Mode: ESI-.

dict(spectrum="F1", parent_mz=1027.2357, mzs=[71.014, 109.030, 115.004, 133.014, 135.045, 147.045, 148.053, 159.045, 171.045, 172.053, 173.061, 174.032, 179.035, 197.061, 206.022, 251.071, 295.046, 319.097, 320.101, 345.077, 481.150, 507.131, 525.140, 551.119, 569.130, 687.192, 731.183, 732.187], intensities=[0.101, 0.035, 0.382, 1.000, 0.322, 0.093, 0.040, 0.035, 0.070, 0.050, 0.087, 0.071, 0.278, 0.049, 0.037, 0.078, 0.042, 0.586, 0.036, 0.193, 0.071, 0.036, 0.066, 0.037, 0.192, 0.071, 0.440, 0.051], ann=["C3H3O2-", "", "C4H3O4-", "C4H5O5-", "C8H7O2-", "C9H7O2-", "", "", "C11H7O2-", "", "C11H9O2-", "", "C9H7O4-", "C13H9O2-", "", "C16H11O3-", "C13H11O8-", "C20H15O4-", "", "C21H13O5-", "C26H25O9-", "", "", "", "C28H25O13-", "", "C34H35O18-", ""])
Assignment: Best ion formula, uncertain: C47H47O26-. Energy setting: 27.5.

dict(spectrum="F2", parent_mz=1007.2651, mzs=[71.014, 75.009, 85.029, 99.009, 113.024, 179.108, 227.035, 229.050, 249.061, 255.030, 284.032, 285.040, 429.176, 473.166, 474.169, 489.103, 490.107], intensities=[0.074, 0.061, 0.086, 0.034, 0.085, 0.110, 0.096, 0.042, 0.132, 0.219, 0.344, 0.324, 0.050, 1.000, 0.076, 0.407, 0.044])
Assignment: Fragments with one fitting formula: 113.024 C5H5O3-, 85.029 C4H5O2-, 75.009 C2H3O3-, 71.014 C3H3O2-. Energy setting: 27.5.

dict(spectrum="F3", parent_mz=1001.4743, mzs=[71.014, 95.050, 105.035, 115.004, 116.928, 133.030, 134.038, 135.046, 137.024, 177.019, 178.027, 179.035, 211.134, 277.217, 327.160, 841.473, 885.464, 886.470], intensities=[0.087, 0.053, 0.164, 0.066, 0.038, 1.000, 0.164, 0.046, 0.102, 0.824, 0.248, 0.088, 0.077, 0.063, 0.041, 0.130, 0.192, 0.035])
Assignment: Fragments with one fitting formula: 137.024 C7H5O3-, 115.004 C4H3O4-, 95.050 C6H7O-, 71.014 C3H3O2-. Energy setting: 27.5.

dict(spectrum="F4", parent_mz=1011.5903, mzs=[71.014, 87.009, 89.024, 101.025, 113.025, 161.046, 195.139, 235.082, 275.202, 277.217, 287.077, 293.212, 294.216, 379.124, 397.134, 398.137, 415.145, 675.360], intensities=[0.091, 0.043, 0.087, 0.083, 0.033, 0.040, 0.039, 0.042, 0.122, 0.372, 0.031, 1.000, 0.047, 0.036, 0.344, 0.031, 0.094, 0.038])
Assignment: Fragments with one fitting formula: 101.025 C4H5O3-, 89.024 C3H5O3-, 71.014 C3H3O2-. Energy setting: 27.5.

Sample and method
Source given for the study: Ficus carica
Instrument: Q Exactive
Title: Reference metabolome of Ficus carica, several tissues, redundant spectra removed
